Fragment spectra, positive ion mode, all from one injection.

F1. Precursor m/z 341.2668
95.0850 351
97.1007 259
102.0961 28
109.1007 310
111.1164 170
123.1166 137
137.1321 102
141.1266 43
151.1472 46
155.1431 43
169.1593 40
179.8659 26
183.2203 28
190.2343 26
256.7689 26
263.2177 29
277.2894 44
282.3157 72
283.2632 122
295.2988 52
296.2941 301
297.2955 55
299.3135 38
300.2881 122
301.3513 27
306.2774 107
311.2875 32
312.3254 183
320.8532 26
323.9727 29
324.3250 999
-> Tentative composition C20H37O4+. RT = 1554 s

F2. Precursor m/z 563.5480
95.0851 541 C7H11+
97.1009 297 C7H13+
109.1007 474 C8H13+
121.1004 236 C9H13+
123.1166 230 C9H15+
142.0534 222
145.0603 224
226.8797 236
282.2772 484 C18H36NO+
282.9113 227
299.1114 222
309.2775 999 C20H37O2+
311.2942 431 C20H39O2+
390.8899 201
408.9687 250
422.3344 332
449.6917 207
505.4237 256
507.1392 339
507.3372 415
546.5156 249
-> Tentative composition C36H71N2O2+. RT = 1528 s

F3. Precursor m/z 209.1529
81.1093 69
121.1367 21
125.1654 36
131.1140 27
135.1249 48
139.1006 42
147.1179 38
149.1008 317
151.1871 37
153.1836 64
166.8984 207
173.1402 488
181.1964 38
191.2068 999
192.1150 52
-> Composition C13H21O2+; not identified further. A better scan would help confirm this. Some main peaks are unassigned, so the spectrum may be mixed. RT = 1543 s

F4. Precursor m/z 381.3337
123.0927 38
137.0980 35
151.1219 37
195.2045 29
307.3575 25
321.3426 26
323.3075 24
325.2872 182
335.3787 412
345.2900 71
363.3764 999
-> Composition C24H45O3+; not identified further. A better scan would help confirm this. Some main peaks are unassigned, so the spectrum may be mixed. RT = 1557 s

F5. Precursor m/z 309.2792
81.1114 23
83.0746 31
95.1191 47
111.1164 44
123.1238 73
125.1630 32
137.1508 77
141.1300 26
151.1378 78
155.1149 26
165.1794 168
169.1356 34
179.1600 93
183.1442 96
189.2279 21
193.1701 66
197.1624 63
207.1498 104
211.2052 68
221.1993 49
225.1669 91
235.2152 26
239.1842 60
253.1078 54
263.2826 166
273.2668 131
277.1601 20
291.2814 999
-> Composition C20H37O2+; not identified further. A better scan would help confirm this. Some main peaks are unassigned, so the spectrum may be mixed. RT = 1581 s

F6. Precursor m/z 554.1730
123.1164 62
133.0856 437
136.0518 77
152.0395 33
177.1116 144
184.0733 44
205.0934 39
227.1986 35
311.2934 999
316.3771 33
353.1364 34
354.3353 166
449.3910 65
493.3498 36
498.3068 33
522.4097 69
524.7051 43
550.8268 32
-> Fragments with one fitting formula: 133.0856 C6H13O3+, 123.1164 C9H15+. Commonly read as 133.0856 (polyethylene glycol unit), though other structures fit. RT = 1567 s

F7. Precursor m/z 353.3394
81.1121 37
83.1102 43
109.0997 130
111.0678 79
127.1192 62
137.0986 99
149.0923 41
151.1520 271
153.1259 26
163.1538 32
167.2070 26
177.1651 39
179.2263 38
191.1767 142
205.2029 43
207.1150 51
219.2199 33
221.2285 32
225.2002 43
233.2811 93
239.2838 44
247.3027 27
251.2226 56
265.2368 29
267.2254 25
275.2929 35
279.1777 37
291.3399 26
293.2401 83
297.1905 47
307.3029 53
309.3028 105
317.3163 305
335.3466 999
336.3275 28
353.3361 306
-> Composition C23H45O2+; not identified further. A better scan would help confirm this. Some main peaks are unassigned, so the spectrum may be mixed. RT = 1564 s

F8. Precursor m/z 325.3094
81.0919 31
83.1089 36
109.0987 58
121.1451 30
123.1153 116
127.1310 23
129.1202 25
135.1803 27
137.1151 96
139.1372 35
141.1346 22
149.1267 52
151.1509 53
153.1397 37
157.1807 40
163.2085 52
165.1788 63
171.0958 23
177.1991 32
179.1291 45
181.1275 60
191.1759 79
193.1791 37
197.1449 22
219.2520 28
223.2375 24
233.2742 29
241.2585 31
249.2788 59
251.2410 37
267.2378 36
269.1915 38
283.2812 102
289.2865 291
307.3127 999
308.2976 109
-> Composition C21H41O2+; not identified further. A better scan would help confirm this. Some main peaks are unassigned, so the spectrum may be mixed. RT = 1587 s

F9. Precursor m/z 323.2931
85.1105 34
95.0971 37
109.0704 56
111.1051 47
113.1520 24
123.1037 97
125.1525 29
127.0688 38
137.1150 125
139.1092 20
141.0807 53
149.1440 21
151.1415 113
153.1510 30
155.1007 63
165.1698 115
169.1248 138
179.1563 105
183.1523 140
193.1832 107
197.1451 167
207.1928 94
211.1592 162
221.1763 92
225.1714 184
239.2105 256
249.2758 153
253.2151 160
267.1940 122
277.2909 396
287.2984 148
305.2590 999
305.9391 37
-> Composition C21H39O2+; not identified further. A better scan would help confirm this. Some main peaks are unassigned, so the spectrum may be mixed. RT = 1560 s

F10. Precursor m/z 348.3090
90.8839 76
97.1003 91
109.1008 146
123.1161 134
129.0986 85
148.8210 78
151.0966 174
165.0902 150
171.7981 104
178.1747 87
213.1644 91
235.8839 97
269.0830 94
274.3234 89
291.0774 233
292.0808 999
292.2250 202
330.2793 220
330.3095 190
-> Tentative composition C19H42NO4+. A better scan would help confirm this. RT = 1534 s

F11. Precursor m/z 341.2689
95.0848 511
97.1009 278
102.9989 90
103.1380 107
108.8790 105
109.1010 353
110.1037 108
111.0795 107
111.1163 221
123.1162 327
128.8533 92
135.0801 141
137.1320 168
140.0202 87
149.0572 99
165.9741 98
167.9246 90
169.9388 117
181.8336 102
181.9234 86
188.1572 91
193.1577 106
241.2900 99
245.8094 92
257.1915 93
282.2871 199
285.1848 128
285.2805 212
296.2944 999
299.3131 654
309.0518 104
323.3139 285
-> Fragments with one fitting formula: 137.1320 C10H17+, 135.0801 C9H11O+, 123.1162 C9H15+, 111.1163 C8H15+, 109.1010 C8H13+, 97.1009 C7H13+, 95.0848 C7H11+. RT = 1580 s

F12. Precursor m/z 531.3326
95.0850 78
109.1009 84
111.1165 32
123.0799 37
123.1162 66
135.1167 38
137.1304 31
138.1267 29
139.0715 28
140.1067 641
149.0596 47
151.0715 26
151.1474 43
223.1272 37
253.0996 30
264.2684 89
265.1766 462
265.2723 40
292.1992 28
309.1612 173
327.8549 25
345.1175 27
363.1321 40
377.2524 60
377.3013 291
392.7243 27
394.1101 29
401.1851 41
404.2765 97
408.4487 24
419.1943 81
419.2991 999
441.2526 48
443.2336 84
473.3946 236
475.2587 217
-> Fragments with one fitting formula: 140.1067 C8H14NO+, 123.1162 C9H15+, 109.1009 C8H13+, 95.0850 C7H11+. RT = 1575 s

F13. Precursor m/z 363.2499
95.0850 19 C7H11+
97.1005 19 C7H13+
107.0854 11
109.1007 35 C8H13+
111.1163 17 C8H15+
121.1007 20 C9H13+
123.0799 9
123.1165 41 C9H15+
125.0962 9
125.1321 9
135.1164 14
137.0956 23 C9H13O+
137.1325 21 C10H17+
138.9998 76 C4H4NaO4+
149.0229 110
149.0600 11
149.1320 10
151.1124 9
151.1477 17 C11H19+
153.0905 14
163.1472 10
177.1273 9
181.1233 9
191.1790 10
195.1368 11
209.1535 9
223.1691 10
237.1847 9
251.1246 377 C12H20NaO4+ (C8H16 lost)
251.1962 16 C14H28NaO2+ (C6H8O2 lost)
279.2306 9
305.2834 22
307.1089 13
321.3120 10
345.3138 44
363.2501 999 C20H36NaO4+ (precursor)
-> Likely Bis(2-ethylhexyl), CCCCC(CC)COC(=O)C=CC(=O)OCC(CC)CCCC or a close isomer (C20H36O4, [M+Na]+). Class: Fatty Acyls. RT = 1552 s.
Structure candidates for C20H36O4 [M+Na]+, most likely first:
- Bis(2-ethylhexyl), CCCCC(CC)COC(=O)C=CC(=O)OCC(CC)CCCC (36%)
- 2-Butenedioic acid (2Z)-, dioctyl ester, CCCCCCCCOC(=O)C=CC(=O)OCCCCCCCC (7%)
- bis(6-methylheptyl) (Z)-but-2-enedioate, CC(C)CCCCCOC(=O)C=CC(=O)OCCCCCC(C)C (3%)
- none of these (54%)

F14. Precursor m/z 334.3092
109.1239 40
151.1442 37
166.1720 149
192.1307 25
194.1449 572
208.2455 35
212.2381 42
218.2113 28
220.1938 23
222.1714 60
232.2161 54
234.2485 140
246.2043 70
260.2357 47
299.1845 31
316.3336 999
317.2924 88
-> Composition C22H40NO+; not identified further. A better scan would help confirm this. Some main peaks are unassigned, so the spectrum may be mixed. RT = 1590 s

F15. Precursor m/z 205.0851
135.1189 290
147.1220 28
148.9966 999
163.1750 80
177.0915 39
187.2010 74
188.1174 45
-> Tentative composition C12H13O3+. A better scan would help confirm this. Some main peaks are unassigned, so the spectrum may be mixed. RT = 1592 s

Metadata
Source: Homo sapiens
Mass spectrometer: LTQ Orbitrap Velos
Study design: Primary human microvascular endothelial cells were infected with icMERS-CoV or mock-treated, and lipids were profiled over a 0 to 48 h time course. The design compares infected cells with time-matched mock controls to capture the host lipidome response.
Sample: method: lipidomics, positive mode, HSS T3 column, LTQ Orbitrap Velos; time: 12 h; treatment: mock infection; material: primary human microvascular endothelial cells; extract: MPLEx chloroform phase (lipids)
Study: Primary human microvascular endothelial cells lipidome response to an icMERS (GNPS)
Keywords: omics, lipidomics, MERS-CoV
Accession: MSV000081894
